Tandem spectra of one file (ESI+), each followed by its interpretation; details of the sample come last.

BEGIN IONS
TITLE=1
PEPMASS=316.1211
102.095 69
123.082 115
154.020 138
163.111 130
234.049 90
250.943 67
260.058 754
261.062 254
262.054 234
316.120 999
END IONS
[M+H]+ of C17H18ClN3O; best candidate, uncertain: Bumetrizole, Cc1cc(-n2nc3ccc(Cl)cc3n2)c(O)c(C(C)(C)C)c1. Likely class: Azoles. A better scan would help confirm this. It comes off at 2.4 min.
Candidates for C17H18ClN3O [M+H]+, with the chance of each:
  Bumetrizole, Cc1cc(-n2nc3ccc(Cl)cc3n2)c(O)c(C(C)(C)C)c1 (0.61)
  not listed (0.39)
Annotated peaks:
  m/z 316.120 C17H19ClN3O+ (precursor)
  m/z 260.058 C13H11ClN3O+
  m/z 163.111 C9H13N3+•

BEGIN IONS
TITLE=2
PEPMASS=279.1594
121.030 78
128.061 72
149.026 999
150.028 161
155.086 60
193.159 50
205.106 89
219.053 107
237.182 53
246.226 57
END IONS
Tentatively Dibutyl phthalate, CCCCOC(=O)c1ccccc1C(=O)OCCCC or a related isomer (C16H22O4, [M+H]+). Much of the strong signal is not assigned to this ion. It comes off at 6.4 min.

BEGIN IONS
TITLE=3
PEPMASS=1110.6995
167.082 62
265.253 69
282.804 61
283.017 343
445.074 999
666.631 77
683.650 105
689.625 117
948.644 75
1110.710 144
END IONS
Tentative composition C54H106NNaO18P+. Likely class: Sphingolipids. A better scan would help confirm this. It comes off at 7.5 min.
Annotated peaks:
  m/z 1110.710 C54H106NNaO18P+ (precursor)
  m/z 689.625 C41H86O5P+
  m/z 683.650 C43H88O3P+

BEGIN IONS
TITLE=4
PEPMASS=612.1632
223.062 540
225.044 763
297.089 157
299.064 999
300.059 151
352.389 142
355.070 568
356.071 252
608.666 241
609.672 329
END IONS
Likely siloxane background ion. It comes off at 8.9 min.

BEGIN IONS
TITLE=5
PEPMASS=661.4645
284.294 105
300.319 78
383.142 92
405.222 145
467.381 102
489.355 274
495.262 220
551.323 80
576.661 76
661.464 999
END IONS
Ion formula C37H66NaO8+; adduct and structure open. A better scan would help confirm this. It comes off at 8.9 min.

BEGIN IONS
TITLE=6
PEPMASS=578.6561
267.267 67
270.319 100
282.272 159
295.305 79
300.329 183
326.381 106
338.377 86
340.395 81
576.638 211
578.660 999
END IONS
Tentative composition C40H84N+. A better scan would help confirm this. It comes off at 9.0 min.

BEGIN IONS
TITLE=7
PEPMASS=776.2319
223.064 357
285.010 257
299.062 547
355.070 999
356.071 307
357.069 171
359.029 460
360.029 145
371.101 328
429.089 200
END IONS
Likely siloxane background ion. It comes off at 9.0 min.

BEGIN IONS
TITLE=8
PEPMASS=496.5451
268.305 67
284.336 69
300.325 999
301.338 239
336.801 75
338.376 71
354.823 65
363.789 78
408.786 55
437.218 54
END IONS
Tentative composition C33H70NO+. A better scan would help confirm this. It comes off at 9.2 min.

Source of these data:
MS platform: maXis
Method: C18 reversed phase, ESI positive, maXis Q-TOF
Run type: blank
Project: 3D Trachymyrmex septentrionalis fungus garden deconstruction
